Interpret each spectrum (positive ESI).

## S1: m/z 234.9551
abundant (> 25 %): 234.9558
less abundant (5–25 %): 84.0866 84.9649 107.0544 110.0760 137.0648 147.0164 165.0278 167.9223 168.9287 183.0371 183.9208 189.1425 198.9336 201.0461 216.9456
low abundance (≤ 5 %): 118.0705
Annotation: Likely inorganic or metal-containing ion. This scan alone may not settle the call. Confidence 0.77. RT = 146 s

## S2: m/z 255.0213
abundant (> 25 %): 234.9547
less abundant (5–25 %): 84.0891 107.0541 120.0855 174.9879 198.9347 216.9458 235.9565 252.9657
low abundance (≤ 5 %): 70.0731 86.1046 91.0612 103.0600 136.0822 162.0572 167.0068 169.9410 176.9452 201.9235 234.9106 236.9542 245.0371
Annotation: Likely inorganic or metal-containing ion. Confidence 0.80. RT = 148 s

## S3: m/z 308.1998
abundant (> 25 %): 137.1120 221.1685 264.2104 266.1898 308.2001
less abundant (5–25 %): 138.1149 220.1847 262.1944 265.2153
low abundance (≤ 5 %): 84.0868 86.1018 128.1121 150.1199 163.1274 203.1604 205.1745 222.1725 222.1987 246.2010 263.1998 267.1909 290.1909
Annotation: Tentative composition C16H26N3O3+. This scan alone may not settle the call. RT = 148 s

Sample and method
Species: Mus musculus
Instrument: impact
Study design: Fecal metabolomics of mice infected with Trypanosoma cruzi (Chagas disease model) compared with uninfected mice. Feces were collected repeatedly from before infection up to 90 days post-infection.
Sample: method: LC-MS C18 positive ESI, maXis Impact; infection phase: post; time: day 35 post-infection; latitude and longitude as deposited: 32.84 N, 117.26 W; health: Chagas disease (infected); treatment: Trypanosoma cruzi infection (CL+Luc); extract: 50% methanol; material: feces
